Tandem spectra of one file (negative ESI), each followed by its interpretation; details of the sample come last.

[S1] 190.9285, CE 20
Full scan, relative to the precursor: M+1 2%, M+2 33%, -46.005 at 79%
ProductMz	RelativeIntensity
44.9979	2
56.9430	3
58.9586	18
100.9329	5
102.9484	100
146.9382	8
Reads as inorganic or metal-containing ion. (p = 0.80). Eluted at 0.9 min.

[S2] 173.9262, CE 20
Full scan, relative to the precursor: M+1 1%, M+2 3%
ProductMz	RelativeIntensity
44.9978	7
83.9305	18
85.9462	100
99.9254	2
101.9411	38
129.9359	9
Reads as inorganic or metal-containing ion. (p = 0.80). Eluted at 0.9 min.

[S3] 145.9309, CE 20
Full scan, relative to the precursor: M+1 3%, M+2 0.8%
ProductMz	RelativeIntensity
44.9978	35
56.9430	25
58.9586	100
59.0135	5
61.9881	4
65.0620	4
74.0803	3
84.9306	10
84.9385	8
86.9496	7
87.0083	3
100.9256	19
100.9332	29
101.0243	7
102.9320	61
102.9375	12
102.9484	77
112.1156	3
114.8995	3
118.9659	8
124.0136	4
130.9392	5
Reads as inorganic or metal-containing ion. (p = 0.80). Eluted at 0.9 min.

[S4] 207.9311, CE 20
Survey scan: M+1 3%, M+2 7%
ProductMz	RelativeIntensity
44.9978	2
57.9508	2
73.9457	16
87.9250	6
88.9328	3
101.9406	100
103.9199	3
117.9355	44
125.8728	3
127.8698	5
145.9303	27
Reads as inorganic or metal-containing ion. (p = 0.80). Eluted at 0.9 min.

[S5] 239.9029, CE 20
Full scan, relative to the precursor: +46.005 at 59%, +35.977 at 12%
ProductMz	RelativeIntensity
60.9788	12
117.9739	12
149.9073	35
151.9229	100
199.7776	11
Reads as inorganic or metal-containing ion. (p = 0.65). Eluted at 0.9 min.

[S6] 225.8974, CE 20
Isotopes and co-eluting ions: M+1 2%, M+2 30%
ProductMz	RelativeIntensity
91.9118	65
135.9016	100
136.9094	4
Reads as inorganic or metal-containing ion. (p = 0.80). Eluted at 0.9 min.

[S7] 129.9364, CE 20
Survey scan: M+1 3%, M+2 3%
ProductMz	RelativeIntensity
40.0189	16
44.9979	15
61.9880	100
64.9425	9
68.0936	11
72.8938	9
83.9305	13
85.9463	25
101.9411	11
Losses from the precursor: CO to 101.9411, CO2 to 85.9463, CH2O2 to 83.9305. Eluted at 0.9 min.

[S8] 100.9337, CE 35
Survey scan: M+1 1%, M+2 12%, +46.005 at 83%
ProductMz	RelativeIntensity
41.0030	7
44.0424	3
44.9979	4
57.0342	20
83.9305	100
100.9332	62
Unknown. Eluted at 0.9 min.

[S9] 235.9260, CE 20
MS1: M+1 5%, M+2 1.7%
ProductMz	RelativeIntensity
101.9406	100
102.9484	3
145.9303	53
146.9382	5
Reads as inorganic or metal-containing ion. (p = 0.80). Eluted at 0.9 min.

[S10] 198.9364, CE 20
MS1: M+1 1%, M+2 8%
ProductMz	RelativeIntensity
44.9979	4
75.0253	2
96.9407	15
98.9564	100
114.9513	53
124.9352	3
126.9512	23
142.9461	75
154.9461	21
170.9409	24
Reads as inorganic or metal-containing ion. (p = 0.80). Eluted at 0.9 min.

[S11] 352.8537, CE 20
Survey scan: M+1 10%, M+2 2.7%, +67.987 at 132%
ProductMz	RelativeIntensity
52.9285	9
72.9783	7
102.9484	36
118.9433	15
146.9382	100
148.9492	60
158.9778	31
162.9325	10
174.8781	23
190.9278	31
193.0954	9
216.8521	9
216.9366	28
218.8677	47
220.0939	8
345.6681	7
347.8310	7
Reads as inorganic or metal-containing ion. (p = 0.80). Eluted at 1.0 min.

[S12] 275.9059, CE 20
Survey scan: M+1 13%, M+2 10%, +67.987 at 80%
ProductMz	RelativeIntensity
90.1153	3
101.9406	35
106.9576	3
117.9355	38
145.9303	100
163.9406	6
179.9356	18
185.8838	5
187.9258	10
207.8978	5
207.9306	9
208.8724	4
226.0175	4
Reads as inorganic or metal-containing ion. (p = 0.80). Eluted at 1.0 min.

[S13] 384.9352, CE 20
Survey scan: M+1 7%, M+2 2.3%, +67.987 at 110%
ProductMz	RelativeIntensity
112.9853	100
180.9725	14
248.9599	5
Probably not a sample metabolite as such: salt cluster ion, C6O6F9Na2-. (p = 0.96). Eluted at 1.0 min.

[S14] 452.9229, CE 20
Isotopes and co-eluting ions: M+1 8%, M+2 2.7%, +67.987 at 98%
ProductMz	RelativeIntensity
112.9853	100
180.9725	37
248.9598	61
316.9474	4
Reads as inorganic or metal-containing ion. (p = 0.80). Eluted at 1.0 min.

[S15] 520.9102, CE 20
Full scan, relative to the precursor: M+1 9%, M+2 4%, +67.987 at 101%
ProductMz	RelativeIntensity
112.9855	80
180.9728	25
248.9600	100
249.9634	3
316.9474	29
Reads as inorganic or metal-containing ion. (p = 0.80). Eluted at 1.0 min.

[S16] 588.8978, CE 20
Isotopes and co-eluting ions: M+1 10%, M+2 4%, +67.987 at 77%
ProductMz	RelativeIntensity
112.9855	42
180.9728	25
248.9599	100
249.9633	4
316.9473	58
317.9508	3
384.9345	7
Reads as inorganic or metal-containing ion. (p = 0.80). Eluted at 1.0 min.

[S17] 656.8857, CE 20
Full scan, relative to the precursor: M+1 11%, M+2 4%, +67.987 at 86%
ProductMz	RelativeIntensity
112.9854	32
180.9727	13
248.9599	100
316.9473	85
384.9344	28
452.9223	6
Reads as inorganic or metal-containing ion. (p = 0.80). Eluted at 1.0 min.

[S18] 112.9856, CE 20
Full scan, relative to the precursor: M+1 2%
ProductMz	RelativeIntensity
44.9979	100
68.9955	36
Composition C2F3O2-; not identified further. Much of the strong signal is not assigned to this ion. Eluted at 1.1 min.

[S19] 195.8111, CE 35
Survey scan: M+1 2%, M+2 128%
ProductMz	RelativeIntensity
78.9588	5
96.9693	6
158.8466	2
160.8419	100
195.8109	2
Reads as inorganic or metal-containing ion. (p = 0.80). Eluted at 1.2 min.

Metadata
Organism or sample type: Homo sapiens
Mass spectrometer: Thermo Orbitrap Fusion Lumos Tribrid
Preparation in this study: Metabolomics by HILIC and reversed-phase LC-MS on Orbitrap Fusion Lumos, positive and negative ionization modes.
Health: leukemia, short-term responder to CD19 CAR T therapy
Treatment: untreated control
Material: CAR-T cells
Method: reversed-phase negative mode
Title: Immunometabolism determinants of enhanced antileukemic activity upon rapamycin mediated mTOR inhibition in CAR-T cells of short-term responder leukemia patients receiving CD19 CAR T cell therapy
